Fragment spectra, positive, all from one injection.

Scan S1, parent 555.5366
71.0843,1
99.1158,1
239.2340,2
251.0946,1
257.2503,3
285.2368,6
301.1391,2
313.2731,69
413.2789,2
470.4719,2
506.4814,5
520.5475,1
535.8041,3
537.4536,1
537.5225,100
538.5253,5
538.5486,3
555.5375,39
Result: Tentative formulas, best first: C35H71O4+ 0.96. Top candidate: [M+H]+ of C35H70O4. Assuming C35H71O4+: peaks explained: 537.5225 C35H69O3+, 313.2731 C19H37O3+. Observed at 8.4 min.

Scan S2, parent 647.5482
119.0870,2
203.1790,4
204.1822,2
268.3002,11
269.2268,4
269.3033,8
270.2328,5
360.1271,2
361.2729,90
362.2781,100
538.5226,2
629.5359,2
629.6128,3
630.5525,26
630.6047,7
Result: Tentative formulas, best first: C36H76N2O5P+ 0.13. Observed at 8.4 min.

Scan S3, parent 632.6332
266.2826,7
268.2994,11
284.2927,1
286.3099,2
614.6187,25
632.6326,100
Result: Composition C42H82NO2+; not identified further. Observed at 8.6 min.

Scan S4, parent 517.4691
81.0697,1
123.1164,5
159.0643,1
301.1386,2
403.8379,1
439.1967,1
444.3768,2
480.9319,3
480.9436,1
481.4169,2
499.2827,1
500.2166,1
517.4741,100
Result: By mass alone: 123.1164 C9H15+, 81.0697 C6H9+. Observed at 8.7 min.

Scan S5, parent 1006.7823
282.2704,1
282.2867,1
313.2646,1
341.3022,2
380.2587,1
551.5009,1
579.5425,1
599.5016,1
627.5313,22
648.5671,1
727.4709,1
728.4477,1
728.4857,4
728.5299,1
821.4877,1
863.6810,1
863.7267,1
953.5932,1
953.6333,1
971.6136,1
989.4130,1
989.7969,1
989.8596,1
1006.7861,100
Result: Tentative composition C59H109NO9P+. Confidence 0.64. Observed at 8.8 min.
Annotated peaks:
  m/z 380.2587 C25H34NO2+
  m/z 599.5016 C39H67O4+
  m/z 627.5313 C41H71O4+
  m/z 728.4857 C39H71NO9P+
  m/z 1006.7861 C59H109NO9P+ precursor
Structure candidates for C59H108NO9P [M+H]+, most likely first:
  CCC=CCC=CCC=CCC=CCCCCCCC(=O)OC(COC(=O)CCCCCCCCCCCCCCCCC)COP(=O)(O)OCCNC(=O)CCCCCCCCCCCCCCC (0.07)
  CCC=CCC=CCC=CCC=CCCCCCCC(=O)OCC(COP(=O)(O)OCCNC(=O)CCCCCCCCCCCCCCC)OC(=O)CCCCCCCCCCCCCCCCC (0.06)
  something else (0.87)

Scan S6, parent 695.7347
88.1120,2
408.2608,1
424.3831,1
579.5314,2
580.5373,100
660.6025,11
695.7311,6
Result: Reads as inorganic or metal-containing ion. Confidence 0.80. Observed at 9.0 min.

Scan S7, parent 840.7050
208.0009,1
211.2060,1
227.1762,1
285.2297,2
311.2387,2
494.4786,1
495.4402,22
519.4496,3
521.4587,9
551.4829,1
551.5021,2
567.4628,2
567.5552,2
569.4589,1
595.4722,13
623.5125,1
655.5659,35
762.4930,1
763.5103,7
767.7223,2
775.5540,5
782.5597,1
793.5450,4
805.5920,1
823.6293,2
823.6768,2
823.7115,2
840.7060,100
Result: Composition C53H94NO6+; not identified further. A better scan would help confirm this. Confidence 0.94. Observed at 9.7 min.
Annotated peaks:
  m/z 495.4402 C31H59O4+
  m/z 551.5021 C35H67O4+
  m/z 567.4628 C34H63O6+
  m/z 595.4722 C39H63O4+
  m/z 655.5659 C43H75O4+ (loss of C10H19NO2)
  m/z 823.6768 C53H91O6+ (loss of NH3)
  m/z 840.7060 C53H94NO6+ precursor

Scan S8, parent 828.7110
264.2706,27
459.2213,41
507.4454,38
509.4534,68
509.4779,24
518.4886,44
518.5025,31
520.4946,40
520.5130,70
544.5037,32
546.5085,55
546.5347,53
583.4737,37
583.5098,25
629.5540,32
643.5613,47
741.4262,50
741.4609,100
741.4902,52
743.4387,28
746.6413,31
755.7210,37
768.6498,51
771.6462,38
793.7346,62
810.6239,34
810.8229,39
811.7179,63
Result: Tentative composition C52H94NO6+. Observed at 9.8 min.

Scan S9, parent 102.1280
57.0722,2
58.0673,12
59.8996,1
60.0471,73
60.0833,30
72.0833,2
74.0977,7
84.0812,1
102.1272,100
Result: Tentative composition C6H16N+. Some main peaks are unassigned, so the spectrum may be mixed. Observed at 10.0 min.

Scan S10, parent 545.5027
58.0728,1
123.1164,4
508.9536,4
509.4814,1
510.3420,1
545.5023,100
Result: Precursor loses 2 H2O to 509.4814. By mass alone: 123.1164 C9H15+. Observed at 10.0 min.

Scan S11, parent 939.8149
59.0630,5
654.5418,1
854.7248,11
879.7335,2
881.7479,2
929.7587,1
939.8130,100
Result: Composition C59H107N2O6+; not identified further. Another ion of the same compound would help confirm this. Observed at 10.4 min.

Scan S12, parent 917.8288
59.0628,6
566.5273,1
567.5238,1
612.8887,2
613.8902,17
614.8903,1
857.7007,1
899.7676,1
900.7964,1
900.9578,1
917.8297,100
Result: Composition C57H109N2O6+; not identified further. Another ion of the same compound would help confirm this. Observed at 10.6 min.

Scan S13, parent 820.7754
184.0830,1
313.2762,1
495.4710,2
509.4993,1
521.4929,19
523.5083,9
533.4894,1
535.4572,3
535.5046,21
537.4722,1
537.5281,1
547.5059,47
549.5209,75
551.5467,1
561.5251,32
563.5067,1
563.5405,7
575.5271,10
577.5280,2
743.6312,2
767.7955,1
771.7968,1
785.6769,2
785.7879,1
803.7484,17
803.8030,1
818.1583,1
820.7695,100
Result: Tentative composition C52H102NO5+. Observed at 10.6 min.
Annotated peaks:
  m/z 521.4929 C34H65O3+
  m/z 523.5083 C34H67O3+
  m/z 535.5046 C35H67O3+
  m/z 547.5059 C36H67O3+
  m/z 549.5209 C36H69O3+
  m/z 561.5251 C37H69O3+
  m/z 563.5405 C37H71O3+
  m/z 575.5271 C37H69NO3+•
  m/z 803.7484 C52H99O5+ (loss of NH3)
  m/z 820.7695 C52H102NO5+ precursor

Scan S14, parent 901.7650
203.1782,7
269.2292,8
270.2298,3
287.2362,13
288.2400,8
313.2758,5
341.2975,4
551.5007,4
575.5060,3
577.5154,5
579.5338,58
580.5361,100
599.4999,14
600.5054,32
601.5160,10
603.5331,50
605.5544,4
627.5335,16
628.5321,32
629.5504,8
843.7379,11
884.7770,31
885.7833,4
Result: Tentative composition C58H102NaO5+. Likely class: Glycerolipids. Another ion of the same compound would help confirm this. Confidence 0.80. Observed at 10.6 min.
Annotated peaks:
  m/z 203.1782 C15H23+
  m/z 287.2362 C20H31O+

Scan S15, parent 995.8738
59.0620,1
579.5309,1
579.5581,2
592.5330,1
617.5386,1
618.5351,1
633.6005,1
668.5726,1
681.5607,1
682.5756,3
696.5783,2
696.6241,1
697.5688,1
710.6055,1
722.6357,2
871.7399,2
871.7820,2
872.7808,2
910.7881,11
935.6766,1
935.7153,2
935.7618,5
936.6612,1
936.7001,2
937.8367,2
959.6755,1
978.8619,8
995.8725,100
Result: Tentative composition C63H115N2O6+. Another ion of the same compound would help confirm this. Confidence 0.60. Observed at 10.8 min.
Annotated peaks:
  m/z 579.5309 C37H71O4+
  m/z 617.5386 C39H71NO4+•
  m/z 682.5756 C44H76NO4+
  m/z 696.5783 C44H76N2O4+•
  m/z 710.6055 C46H80NO4+
  m/z 871.7820 C55H103N2O5+ (loss of C8H12O)
  m/z 872.7808 C56H104O6+•
  m/z 910.7881 C58H104NO6+ (loss of C5H11N)
  m/z 937.8367 C60H109N2O5+ (loss of C3H6O)
  m/z 995.8725 C63H115N2O6+ precursor

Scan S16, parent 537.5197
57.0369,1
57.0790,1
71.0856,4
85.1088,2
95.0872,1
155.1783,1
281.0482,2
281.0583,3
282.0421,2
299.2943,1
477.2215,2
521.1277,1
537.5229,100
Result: By mass alone: 155.1783 C11H23+, 71.0856 C5H11+. Observed at 11.2 min.

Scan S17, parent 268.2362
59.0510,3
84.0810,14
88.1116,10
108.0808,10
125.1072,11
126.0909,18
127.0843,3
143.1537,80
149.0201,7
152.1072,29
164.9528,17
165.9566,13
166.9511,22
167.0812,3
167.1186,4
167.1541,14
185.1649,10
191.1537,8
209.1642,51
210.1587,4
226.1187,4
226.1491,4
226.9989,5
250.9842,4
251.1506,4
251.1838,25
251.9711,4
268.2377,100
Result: By mass alone: 167.1541 C10H19N2+, 143.1537 C8H19N2+, 125.1072 C7H13N2+, 88.1116 C5H14N+. Observed at 11.6 min.

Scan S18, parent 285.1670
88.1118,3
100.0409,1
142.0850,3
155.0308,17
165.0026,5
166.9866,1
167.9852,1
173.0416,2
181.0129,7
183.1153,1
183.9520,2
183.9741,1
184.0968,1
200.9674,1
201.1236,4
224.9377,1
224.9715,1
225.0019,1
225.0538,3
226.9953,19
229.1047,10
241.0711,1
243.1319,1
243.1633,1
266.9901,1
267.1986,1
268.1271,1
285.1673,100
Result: Precursor loses C4H8 to 229.1047. By mass alone: 88.1118 C5H14N+. Observed at 11.8 min.

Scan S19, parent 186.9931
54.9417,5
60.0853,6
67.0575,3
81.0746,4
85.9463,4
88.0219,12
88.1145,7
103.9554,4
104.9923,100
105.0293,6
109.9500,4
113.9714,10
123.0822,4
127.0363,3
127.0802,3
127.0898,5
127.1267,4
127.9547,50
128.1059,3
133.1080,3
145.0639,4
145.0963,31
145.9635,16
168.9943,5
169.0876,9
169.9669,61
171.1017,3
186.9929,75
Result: Precursor loses NH3 to 169.9669. Observed at 12.3 min.

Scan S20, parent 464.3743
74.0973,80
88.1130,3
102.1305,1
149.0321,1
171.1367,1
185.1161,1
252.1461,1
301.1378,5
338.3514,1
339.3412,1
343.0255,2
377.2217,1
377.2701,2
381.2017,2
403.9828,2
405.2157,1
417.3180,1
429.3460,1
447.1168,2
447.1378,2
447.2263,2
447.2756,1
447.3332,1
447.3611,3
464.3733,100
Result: Tentative composition C28H50NO4+. Confidence 0.76. Observed at 12.4 min.
Annotated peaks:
  m/z 74.0973 C4H12N+
  m/z 464.3733 C28H50NO4+ precursor

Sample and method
Organism or sample type: Mus musculus
Treatment: adipocyte conditioned medium, BSA
Genotype: wild type
Material: macrophages
Method: QTOF positive mode
Project: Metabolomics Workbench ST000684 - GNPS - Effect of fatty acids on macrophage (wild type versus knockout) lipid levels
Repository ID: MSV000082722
